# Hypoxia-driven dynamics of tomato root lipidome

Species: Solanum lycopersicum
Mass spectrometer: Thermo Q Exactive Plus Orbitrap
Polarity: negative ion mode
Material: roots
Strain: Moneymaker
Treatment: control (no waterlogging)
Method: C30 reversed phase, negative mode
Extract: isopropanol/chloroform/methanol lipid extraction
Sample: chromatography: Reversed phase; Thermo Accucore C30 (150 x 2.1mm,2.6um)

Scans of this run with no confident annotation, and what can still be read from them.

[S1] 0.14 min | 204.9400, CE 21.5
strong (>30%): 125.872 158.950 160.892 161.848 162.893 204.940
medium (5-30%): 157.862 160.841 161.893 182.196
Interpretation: Likely inorganic or metal-containing ion. The spectrum may be mixed.

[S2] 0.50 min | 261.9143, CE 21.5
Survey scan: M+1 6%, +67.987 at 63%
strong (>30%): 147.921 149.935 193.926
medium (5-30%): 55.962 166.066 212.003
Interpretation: Likely inorganic or metal-containing ion. This scan alone may not settle the call.

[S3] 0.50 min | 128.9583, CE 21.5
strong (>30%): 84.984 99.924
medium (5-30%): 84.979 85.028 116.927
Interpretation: Likely inorganic or metal-containing ion. The spectrum may be mixed.

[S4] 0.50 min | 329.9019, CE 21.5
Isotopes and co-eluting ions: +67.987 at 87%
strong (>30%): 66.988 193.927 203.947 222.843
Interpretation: Likely inorganic or metal-containing ion.

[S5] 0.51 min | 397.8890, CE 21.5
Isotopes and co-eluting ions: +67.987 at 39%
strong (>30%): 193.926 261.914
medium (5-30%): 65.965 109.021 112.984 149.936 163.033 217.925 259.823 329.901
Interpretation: Likely inorganic or metal-containing ion.

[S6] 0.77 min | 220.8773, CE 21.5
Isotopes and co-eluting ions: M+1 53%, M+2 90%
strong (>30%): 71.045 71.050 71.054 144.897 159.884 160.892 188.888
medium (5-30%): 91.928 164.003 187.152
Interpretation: Likely inorganic or metal-containing ion.

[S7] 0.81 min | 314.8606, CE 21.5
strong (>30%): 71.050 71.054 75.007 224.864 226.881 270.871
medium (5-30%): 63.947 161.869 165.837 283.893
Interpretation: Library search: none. No confident formula. Neutral losses: CO2 to 270.871.

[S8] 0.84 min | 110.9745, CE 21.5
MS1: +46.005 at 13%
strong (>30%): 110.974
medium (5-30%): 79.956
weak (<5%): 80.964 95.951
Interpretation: Likely inorganic or metal-containing ion.

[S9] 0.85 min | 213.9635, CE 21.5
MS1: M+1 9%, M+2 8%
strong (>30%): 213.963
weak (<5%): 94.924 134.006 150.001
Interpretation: Composition C7H4NO3S2-; not identified further. This scan alone may not settle the call.

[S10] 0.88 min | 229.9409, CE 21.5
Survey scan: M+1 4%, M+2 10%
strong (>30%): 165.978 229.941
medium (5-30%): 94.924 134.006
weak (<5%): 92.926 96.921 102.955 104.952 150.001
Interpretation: Likely inorganic or metal-containing ion.

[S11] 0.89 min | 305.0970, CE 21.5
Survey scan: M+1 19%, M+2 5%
strong (>30%): 94.924 163.033 [C8H7N2S-]
medium (5-30%): 92.927 233.112 [C13H17N2S-] 261.107 [C14H17N2OS-] 305.097 [C15H17N2O3S- (precursor)]
weak (<5%): 102.955 152.883 220.871
Interpretation: Ion formula probably C15H17N2O3S-.
Candidates for C15H18N2O3S [M-H]-, with the chance of each: Cc1cc(C)c(C#N)c(SCC(=O)CC(=O)OC(C)C)n1 13%; something else 87%

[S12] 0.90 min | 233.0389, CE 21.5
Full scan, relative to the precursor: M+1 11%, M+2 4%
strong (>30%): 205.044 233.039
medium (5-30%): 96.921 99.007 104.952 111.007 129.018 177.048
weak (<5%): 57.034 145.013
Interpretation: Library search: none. Ranked ion formulas (unconfirmed): C11H9N2O2S- (score 0.56, explains 20%). If right, neutral C11H10N2O2S, [M-H]-. Assuming C11H9N2O2S-: main product ions: 205.044 C10H9N2OS-, 177.048 C9H9N2S-. Neutral losses: CO to 205.044.

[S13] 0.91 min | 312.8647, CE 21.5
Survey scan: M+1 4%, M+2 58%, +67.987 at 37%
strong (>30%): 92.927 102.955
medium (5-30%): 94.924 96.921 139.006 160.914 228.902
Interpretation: Likely inorganic or metal-containing ion.

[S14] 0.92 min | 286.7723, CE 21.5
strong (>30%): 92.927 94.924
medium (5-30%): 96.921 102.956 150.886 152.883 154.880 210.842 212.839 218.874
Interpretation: Likely inorganic or metal-containing ion. The spectrum may be mixed.

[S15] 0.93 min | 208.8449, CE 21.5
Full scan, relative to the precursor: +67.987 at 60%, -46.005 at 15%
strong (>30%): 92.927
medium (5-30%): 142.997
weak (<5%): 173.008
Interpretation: Likely inorganic or metal-containing ion.

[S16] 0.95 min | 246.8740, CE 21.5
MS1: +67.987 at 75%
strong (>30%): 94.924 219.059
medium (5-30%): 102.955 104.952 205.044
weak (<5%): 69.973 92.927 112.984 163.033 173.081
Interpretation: Likely inorganic or metal-containing ion. This scan alone may not settle the call.

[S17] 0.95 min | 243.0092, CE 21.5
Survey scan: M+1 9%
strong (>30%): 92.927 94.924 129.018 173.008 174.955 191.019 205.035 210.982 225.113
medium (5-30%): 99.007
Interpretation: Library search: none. No confident formula. Neutral losses: CH4O to 210.982.

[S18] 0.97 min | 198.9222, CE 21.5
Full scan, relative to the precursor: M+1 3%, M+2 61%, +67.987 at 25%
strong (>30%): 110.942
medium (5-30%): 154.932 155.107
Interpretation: Likely inorganic or metal-containing ion.

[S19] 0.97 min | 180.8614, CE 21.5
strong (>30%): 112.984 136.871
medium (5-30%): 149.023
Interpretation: Likely inorganic or metal-containing ion. The spectrum may be mixed.

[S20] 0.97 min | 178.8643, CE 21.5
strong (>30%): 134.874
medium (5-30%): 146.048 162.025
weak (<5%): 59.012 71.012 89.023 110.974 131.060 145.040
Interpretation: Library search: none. No confident formula. Neutral losses: CO2 to 134.874. The spectrum may be mixed.

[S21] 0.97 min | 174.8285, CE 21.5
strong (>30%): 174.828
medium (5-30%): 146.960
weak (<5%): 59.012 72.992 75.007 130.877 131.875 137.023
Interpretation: Likely inorganic or metal-containing ion.

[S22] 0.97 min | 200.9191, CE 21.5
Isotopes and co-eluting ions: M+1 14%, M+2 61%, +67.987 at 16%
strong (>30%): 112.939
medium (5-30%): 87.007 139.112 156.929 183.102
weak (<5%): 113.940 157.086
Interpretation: Likely inorganic or metal-containing ion.

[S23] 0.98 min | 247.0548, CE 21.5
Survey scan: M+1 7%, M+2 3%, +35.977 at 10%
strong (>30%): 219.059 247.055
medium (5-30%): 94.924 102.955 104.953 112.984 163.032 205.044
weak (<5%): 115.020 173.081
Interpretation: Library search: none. Ranked ion formulas (unconfirmed): C12H11N2O2S- (score 0.39, explains 33%). Neutral losses: CO to 219.059, C2H2O to 205.044.

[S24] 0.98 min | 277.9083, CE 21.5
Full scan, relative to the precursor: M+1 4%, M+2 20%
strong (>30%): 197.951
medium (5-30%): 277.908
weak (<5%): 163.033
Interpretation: Likely inorganic or metal-containing ion.

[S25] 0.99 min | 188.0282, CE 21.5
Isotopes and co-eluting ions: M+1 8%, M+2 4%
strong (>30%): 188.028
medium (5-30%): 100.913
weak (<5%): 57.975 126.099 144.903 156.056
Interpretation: Likely inorganic or metal-containing ion.

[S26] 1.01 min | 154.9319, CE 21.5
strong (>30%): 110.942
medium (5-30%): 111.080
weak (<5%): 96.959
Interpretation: Likely inorganic or metal-containing ion.

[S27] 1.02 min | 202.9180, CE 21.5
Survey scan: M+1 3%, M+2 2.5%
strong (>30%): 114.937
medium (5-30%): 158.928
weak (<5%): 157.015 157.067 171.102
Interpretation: Likely inorganic or metal-containing ion.

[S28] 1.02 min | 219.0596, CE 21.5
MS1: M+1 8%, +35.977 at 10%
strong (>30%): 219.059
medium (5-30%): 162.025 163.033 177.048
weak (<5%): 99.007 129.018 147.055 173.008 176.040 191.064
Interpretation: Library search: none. No confident formula. Neutral losses: CO to 191.064, C2H2O to 177.048.

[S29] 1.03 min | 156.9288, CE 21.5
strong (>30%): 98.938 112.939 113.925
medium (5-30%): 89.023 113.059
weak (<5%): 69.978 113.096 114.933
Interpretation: Likely inorganic or metal-containing ion. The spectrum may be mixed.

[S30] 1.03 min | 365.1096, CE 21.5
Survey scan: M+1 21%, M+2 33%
strong (>30%): 163.033 [C10H8Cl-] 329.133 [C18H21N2O2S-]
medium (5-30%): 209.039 [C9H9N2O2S-] 329.234
weak (<5%): 112.984 [C2H6ClOS-] 165.028 245.075
Interpretation: Ion formula probably C18H22ClN2O2S-.

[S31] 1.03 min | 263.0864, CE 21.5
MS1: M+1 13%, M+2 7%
strong (>30%): 163.033 219.096 [C12H15N2S-]
medium (5-30%): 99.924 263.086 [C13H15N2O2S- (precursor)]
weak (<5%): 99.007 244.948
Interpretation: C13H15N2O2S-; most likely C13H16N2O2S as [M-H]-. No structure assigned.
Candidates for C13H16N2O2S [M-H]-, with the chance of each: Cc1cc(C)c(C#N)c(SC(C(=O)O)C(C)C)n1 39%; 2-[(6-methyl-1H-benzimidazol-2-yl)sulfanyl]pentanoic acid, CCCC(Sc1nc2ccc(C)cc2[nH]1)C(=O)O 9%; Cc1ccc2nc(SC(C(=O)O)C(C)C)[nH]c2c1 9%; Cc1cc(SC(C(=O)O)C(C)C)c(C#N)c(C)n1 3%; something else 40%

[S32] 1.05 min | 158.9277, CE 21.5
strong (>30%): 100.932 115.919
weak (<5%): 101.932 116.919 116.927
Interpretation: Likely inorganic or metal-containing ion. The spectrum may be mixed.

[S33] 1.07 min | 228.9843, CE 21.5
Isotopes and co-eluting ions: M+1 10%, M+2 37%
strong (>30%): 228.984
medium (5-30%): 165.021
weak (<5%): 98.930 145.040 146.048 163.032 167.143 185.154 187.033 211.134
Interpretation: Likely inorganic or metal-containing ion. This scan alone may not settle the call.

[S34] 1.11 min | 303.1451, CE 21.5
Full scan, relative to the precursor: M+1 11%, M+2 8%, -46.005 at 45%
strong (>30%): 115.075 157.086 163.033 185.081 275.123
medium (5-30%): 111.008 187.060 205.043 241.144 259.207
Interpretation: Ion formula probably C14H23O7-. Another ion of the same compound would help confirm this.
